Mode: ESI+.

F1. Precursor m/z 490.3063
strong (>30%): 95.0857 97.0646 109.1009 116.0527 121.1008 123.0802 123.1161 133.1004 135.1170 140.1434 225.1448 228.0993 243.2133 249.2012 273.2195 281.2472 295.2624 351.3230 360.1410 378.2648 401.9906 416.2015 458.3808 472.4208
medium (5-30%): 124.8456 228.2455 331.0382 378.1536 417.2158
Ion formula probably C28H45NO4P+. This ion alone may not settle the call. RT 28.9 min.

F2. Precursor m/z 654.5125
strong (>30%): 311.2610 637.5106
Reads as inorganic or metal-containing ion. Confidence 0.65. RT 29.2 min.

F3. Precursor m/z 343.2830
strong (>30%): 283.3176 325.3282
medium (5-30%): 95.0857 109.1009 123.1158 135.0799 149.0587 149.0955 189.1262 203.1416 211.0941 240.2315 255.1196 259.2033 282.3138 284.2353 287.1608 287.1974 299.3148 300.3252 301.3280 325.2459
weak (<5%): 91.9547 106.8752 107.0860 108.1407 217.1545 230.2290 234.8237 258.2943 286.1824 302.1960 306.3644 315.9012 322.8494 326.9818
By mass alone: 135.0799 C9H11O+, 123.1158 C9H15+, 109.1009 C8H13+, 95.0857 C7H11+. No formula scored well. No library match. RT 29.3 min.

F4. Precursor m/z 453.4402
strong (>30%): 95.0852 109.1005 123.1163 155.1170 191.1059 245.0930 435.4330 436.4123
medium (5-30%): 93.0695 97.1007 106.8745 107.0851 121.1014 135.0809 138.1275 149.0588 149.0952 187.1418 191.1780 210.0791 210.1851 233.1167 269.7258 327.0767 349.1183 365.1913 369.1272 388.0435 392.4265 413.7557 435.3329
Ion formula probably C28H57N2O2+. RT 29.6 min.

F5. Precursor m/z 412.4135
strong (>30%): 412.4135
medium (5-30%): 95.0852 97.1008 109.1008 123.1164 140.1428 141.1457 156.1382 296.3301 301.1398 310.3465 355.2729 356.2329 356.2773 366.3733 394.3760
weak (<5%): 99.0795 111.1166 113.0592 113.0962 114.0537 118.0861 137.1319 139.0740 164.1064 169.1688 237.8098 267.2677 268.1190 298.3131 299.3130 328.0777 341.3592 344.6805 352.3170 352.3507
Ion formula probably C26H54NO2+. This scan alone may not settle the call. Confidence 0.88. RT 29.7 min.
Assigned peaks: 95.0852 C7H11+; 97.1008 C7H13+; 99.0795 C6H11O+; 109.1008 C8H13+; 111.1166 C8H15+; 113.0592 C6H9O2+; 113.0962 C7H13O+; 118.0861 C5H12NO2+; 123.1164 C9H15+; 137.1319 C10H17+; 140.1428 C9H18N+; 156.1382 C9H18NO+; 267.2677 C18H35O+; 296.3301 C20H42N+; 310.3465 C21H44N+; 366.3733 C24H48NO+ (C2H6O lost); 412.4135 precursor

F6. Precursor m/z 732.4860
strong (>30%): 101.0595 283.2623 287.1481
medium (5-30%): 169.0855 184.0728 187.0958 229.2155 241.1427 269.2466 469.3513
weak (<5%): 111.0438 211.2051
Ranked ion formulas (unconfirmed): C38H70NO12+ (score 0.71, explains 100%). If C38H70NO12+: fragments: 469.3513 C27H49O6+, 287.1481 C14H23O6+, 283.2623 C18H35O2+, 269.2466 C17H33O2+, 241.1427 C13H21O4+, 229.2155 C14H29O2+, 187.0958 C9H15O4+, 169.0855 C9H13O3+, 111.0438 C6H7O2+, 101.0595 C5H9O2+. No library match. RT 29.8 min.

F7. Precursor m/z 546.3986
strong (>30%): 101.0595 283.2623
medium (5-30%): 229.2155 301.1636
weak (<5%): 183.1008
Ranked ion formulas (unconfirmed): C29H56NO8+ (score 0.83, explains 100%). If C29H56NO8+: fragments: 301.1636 C15H25O6+, 283.2623 C18H35O2+, 229.2155 C14H29O2+, 101.0595 C5H9O2+. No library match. RT 29.9 min.

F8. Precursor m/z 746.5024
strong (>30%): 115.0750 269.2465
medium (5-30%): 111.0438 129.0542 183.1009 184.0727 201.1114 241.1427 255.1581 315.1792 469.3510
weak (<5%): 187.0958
Ranked ion formulas (unconfirmed): C39H72NO12+ (score 0.72, explains 100%). If C39H72NO12+: fragments: 469.3510 C27H49O6+, 315.1792 C16H27O6+, 269.2465 C17H33O2+, 255.1581 C14H23O4+, 241.1427 C13H21O4+, 201.1114 C10H17O4+, 187.0958 C9H15O4+, 183.1009 C10H15O3+, 129.0542 C6H9O3+, 115.0750 C6H11O2+, 111.0438 C6H7O2+. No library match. RT 29.9 min.

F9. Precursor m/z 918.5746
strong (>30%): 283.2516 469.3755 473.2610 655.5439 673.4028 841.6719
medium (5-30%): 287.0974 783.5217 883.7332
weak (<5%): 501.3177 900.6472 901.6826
Ion formula probably C47H84NO16+. Confidence 0.58. RT 30.0 min.
Assigned peaks: 287.0974 C9H19O10+; 473.2610 C23H39NO9+•; 655.5439 C46H71O2+; 673.4028 C34H59NO12+•; 783.5217 C43H75O12+

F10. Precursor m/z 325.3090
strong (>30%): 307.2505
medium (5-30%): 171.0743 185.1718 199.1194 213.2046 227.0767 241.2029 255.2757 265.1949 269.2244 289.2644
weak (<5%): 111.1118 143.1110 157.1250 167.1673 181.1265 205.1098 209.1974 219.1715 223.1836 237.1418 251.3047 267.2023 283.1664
The ion is C21H41O2+. This scan alone may not settle the call. Much of the strong signal is not assigned to this ion. RT 30.0 min.

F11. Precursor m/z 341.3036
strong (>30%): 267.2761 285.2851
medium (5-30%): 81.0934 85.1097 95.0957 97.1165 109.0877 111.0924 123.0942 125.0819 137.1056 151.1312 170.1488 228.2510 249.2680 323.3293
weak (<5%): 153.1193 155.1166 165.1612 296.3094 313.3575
Ion formula probably C21H41O3+. This scan alone may not settle the call. Much of the strong signal is not assigned to this ion. RT 30.5 min.

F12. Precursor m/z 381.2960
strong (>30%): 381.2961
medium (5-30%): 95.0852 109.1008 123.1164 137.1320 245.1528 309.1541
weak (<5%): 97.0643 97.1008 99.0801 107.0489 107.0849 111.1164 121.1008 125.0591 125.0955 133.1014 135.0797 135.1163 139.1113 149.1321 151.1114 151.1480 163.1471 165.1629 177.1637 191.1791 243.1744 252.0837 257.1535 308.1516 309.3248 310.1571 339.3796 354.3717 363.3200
Ion formula probably C21H42NaO4+. Confidence 0.78. RT 30.5 min.
Assigned peaks: 95.0852 C7H11+; 97.0643 C6H9O+; 97.1008 C7H13+; 99.0801 C6H11O+; 107.0489 C7H7O+; 107.0849 C8H11+; 109.1008 C8H13+; 111.1164 C8H15+; 121.1008 C9H13+; 123.1164 C9H15+; 125.0591 C7H9O2+; 125.0955 C8H13O+; 133.1014 C10H13+; 135.0797 C9H11O+; 135.1163 C10H15+; 137.1320 C10H17+; 139.1113 C9H15O+; 149.1321 C11H17+; 151.1114 C10H15O+; 151.1480 C11H19+; 163.1471 C12H19+; 165.1629 C12H21+; 177.1637 C13H21+; 191.1791 C14H23+; 381.2961 precursor

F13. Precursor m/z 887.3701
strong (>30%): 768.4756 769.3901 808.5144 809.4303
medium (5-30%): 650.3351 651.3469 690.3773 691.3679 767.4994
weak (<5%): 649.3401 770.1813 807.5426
Ion formula probably C53H59O8P2+. The selected precursor is its M+2 isotope peak. RT 30.5 min.

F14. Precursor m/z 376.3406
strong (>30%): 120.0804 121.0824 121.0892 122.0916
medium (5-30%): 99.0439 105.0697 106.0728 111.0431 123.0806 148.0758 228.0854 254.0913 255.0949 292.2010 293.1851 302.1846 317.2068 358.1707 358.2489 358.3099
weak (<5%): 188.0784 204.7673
Ion formula probably C21H46NO4+. This ion alone may not settle the call. RT 30.6 min.

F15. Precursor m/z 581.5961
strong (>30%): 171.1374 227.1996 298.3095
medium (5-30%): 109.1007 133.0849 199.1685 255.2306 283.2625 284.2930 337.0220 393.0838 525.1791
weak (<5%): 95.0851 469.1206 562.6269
Ranked ion formulas (unconfirmed): C37H77N2O2+ (score 0.55, explains 67%). If right, neutral C37H76N2O2, [M+H]+. If C37H77N2O2+: assigned ions: 298.3095 C19H40NO+, 284.2930 C18H38NO+, 283.2625 C18H35O2+, 255.2306 C16H31O2+, 227.1996 C14H27O2+, 199.1685 C12H23O2+, 171.1374 C10H19O2+, 109.1007 C8H13+, 95.0851 C7H11+. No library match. RT 30.6 min.

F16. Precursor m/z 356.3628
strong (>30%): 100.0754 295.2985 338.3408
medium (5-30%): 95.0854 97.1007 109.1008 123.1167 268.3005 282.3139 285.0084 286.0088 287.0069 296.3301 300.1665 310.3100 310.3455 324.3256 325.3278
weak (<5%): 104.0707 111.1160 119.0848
By mass alone: 123.1167 C9H15+, 109.1008 C8H13+, 100.0754 C5H10NO+, 97.1007 C7H13+, 95.0854 C7H11+. No formula scored well. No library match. RT 30.6 min.

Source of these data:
Sample origin: Homo sapiens
Instrument: LTQ Orbitrap Velos
Preparation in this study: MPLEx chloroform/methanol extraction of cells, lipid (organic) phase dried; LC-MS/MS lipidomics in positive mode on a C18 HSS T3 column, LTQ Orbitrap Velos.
This injection: time: 0 h; method: lipidomics LC-MS/MS, HSST3 column, positive mode; material: primary lung fibroblasts; treatment: icMERS-CoV infection
Data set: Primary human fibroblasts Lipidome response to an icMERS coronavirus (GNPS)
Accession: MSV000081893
